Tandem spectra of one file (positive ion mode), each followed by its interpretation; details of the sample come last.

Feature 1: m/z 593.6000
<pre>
(95.0862 46) "C7H11+"
(110.0973 41) "C7H12N+"
(190.8987 41)
(231.1678 35)
(283.9195 34)
(284.2972 116) "C18H38NO+"
(309.3284 251) "C20H41N2+"
(310.3135 1000) "C20H40NO+"
(327.3406 443) "C20H43N2O+"
(370.9086 42)
(376.9330 49)
(575.5256 57)
</pre>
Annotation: Likely CCCCCCCCCCCCCCCCCC(=O)NCCNC(=O)CCCCCCCCCCCCCCCCC or a close isomer (C38H76N2O2, [M+H]+). (p = 0.73). Elutes at 44.0 min.
Ranked candidates for C38H76N2O2 [M+H]+: CCCCCCCCCCCCCCCCCC(=O)NCCNC(=O)CCCCCCCCCCCCCCCCC 0.73; something else 0.27

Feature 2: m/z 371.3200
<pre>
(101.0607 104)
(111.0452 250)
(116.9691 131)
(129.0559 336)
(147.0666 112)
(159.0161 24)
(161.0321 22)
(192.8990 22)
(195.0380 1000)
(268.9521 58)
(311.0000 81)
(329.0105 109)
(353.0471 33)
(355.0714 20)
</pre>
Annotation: Composition C22H43O4+; not identified further. Much of the strong signal is not assigned to this ion. Elutes at 44.1 min.

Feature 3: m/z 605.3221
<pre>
(159.0370 51)
(213.1379 35)
(215.1154 98)
(223.0214 93)
(241.0563 127)
(243.1720 66)
(271.1978 467)
(279.0679 437)
(297.1153 172)
(323.2650 45)
(335.1773 1000)
(335.8243 34)
(343.0793 37)
(353.2708 57)
(399.2314 36)
(437.1415 60)
(493.1875 288)
(549.2588 733) "C29H43O6P2+ (C4H8 lost)"
</pre>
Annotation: [M+H]+ of C33H50O6P2, probably Bis (2,4-di-tert-butylphenyl) pentaerythritol diphosphite, CC(C)(C)c1ccc(OP2OCC3(CO2)COP(Oc2ccc(C(C)(C)C)cc2C(C)(C)C)OC3)c(C(C)(C)C)c1. A better scan would help confirm this. (p = 0.73). Elutes at 44.2 min.
Ranked candidates for C33H50O6P2 [M+H]+: Bis (2,4-di-tert-butylphenyl) pentaerythritol diphosphite, CC(C)(C)c1ccc(OP2OCC3(CO2)COP(Oc2ccc(C(C)(C)C)cc2C(C)(C)C)OC3)c(C(C)(C)C)c1 0.73; something else 0.27

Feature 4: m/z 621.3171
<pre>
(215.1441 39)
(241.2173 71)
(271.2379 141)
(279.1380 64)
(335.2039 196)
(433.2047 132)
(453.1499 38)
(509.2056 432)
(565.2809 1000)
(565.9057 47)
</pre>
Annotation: Composition C33H51O7P2+; not identified further. A better scan would help confirm this. Elutes at 44.3 min.

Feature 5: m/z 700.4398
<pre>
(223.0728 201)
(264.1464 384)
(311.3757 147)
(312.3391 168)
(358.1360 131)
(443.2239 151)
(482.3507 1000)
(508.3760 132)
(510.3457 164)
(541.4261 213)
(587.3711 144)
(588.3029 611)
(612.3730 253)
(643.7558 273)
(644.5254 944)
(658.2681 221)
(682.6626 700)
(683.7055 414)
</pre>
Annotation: Tentative composition C42H58N3O6+. Another ion of the same compound would help confirm this. Elutes at 44.7 min.

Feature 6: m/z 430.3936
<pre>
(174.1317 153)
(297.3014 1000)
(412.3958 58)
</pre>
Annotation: Composition C25H52NO4+; not identified further. A better scan would help confirm this. Elutes at 45.1 min.

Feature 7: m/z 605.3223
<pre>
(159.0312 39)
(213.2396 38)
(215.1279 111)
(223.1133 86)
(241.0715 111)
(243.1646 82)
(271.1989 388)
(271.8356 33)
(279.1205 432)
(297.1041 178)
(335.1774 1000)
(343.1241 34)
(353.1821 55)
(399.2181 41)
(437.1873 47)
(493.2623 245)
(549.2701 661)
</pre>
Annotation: [M+H]+ of C33H50O6P2; a weak lead is Bis (2,4-di-tert-butylphenyl) pentaerythritol diphosphite, CC(C)(C)c1ccc(OP2OCC3(CO2)COP(Oc2ccc(C(C)(C)C)cc2C(C)(C)C)OC3)c(C(C)(C)C)c1 or something close to it. (p = 0.59). Elutes at 45.3 min.
Ranked candidates for C33H50O6P2 [M+H]+: Bis (2,4-di-tert-butylphenyl) pentaerythritol diphosphite, CC(C)(C)c1ccc(OP2OCC3(CO2)COP(Oc2ccc(C(C)(C)C)cc2C(C)(C)C)OC3)c(C(C)(C)C)c1 0.20; something else 0.80

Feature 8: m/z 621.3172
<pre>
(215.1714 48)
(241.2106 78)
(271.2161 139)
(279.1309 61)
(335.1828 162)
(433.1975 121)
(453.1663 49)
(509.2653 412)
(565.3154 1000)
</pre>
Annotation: Composition C33H51O7P2+; not identified further. A better scan would help confirm this. Elutes at 45.4 min.

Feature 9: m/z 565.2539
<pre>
(159.0824 154) "C11H11O+"
(193.0438 104)
(213.1659 66) "C16H21+"
(215.1452 471) "C15H19O+"
(223.0540 811)
(241.0648 107)
(243.1760 82) "C17H23O+"
(271.2083 535) "C19H27O+"
(279.1171 766)
(282.2822 76)
(297.1271 89)
(310.3143 64)
(335.1807 207)
(377.0952 240) "C15H23O7P2+"
(397.0623 100) "C17H19O7P2+"
(453.1269 557) "C21H27O7P2+"
(509.1903 1000) "C25H35O7P2+ (C4H8 lost)"
(565.2535 625) "C29H43O7P2+ precursor"
</pre>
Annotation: Tentative composition C29H43O7P2+. (p = 0.58). Elutes at 45.6 min.

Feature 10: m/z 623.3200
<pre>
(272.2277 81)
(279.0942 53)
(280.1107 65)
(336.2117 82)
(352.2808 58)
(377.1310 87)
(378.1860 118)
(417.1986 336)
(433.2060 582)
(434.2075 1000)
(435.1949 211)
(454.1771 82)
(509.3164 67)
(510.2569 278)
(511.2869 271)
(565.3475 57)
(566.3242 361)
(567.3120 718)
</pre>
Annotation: Tentative composition C33H51O7P2+. The selected precursor is its M+2 isotope peak. (p = 0.66). Elutes at 45.7 min.

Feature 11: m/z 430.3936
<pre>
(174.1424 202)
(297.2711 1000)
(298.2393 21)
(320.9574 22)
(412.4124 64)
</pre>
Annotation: Likely formula C25H51NO4 ([M+H]+, ion C25H52NO4+). A better scan would help confirm this. (p = 0.91). Elutes at 46.2 min.
Ranked candidates for C25H51NO4 [M+H]+: CCCCCCCCCCCCCCCC(=O)OC(C)CN(CC(C)O)CC(C)O (in silico) 0.16; something else 0.84

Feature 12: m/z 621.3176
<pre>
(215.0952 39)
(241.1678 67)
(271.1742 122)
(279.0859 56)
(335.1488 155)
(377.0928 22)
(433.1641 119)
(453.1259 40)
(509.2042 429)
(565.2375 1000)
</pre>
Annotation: Composition C33H51O7P2+; not identified further. A better scan would help confirm this. Much of the strong signal is not assigned to this ion. Elutes at 46.5 min.

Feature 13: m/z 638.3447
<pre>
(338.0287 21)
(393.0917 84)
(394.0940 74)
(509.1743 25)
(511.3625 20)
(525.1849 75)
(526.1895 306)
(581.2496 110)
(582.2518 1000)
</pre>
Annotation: Tentative composition C33H54NO7P2+. Another ion of the same compound would help confirm this. Much of the strong signal is not assigned to this ion. Elutes at 46.7 min.

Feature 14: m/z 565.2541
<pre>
(159.0821 170) "C11H11O+"
(175.0175 67) "C6H8O4P+"
(193.0431 93)
(213.1662 103) "C16H21+"
(215.1450 514) "C15H19O+"
(223.0541 793)
(241.0656 101)
(243.1769 103) "C17H23O+"
(271.2084 572) "C19H27O+"
(279.1171 825)
(297.1273 113)
(310.3140 67)
(335.1803 242)
(377.0956 267) "C15H23O7P2+"
(397.0625 134) "C17H19O7P2+"
(453.1274 573) "C21H27O7P2+"
(509.1900 1000) "C25H35O7P2+ (C4H8 lost)"
(565.2529 748) "C29H43O7P2+ precursor"
</pre>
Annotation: Tentative composition C29H43O7P2+. (p = 0.58). Elutes at 46.8 min.

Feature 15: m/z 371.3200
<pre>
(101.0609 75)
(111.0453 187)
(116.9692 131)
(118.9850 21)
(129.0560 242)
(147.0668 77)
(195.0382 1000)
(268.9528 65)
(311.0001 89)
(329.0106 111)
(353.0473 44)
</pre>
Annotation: Composition C22H43O4+; not identified further. A better scan would help confirm this. Much of the strong signal is not assigned to this ion. Elutes at 47.0 min.

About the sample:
Organism or sample type: Mus musculus
Instrument: LTQ Orbitrap Velos
Study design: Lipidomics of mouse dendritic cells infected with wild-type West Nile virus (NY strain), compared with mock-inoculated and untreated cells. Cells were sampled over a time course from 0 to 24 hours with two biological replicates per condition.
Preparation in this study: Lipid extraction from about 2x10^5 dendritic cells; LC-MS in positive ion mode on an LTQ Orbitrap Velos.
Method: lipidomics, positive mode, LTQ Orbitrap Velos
Material: dendritic cells
Time: 0 h
Treatment: untreated
Project: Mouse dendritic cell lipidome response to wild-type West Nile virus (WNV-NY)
Keywords: omics, proteomics, West Nile virus
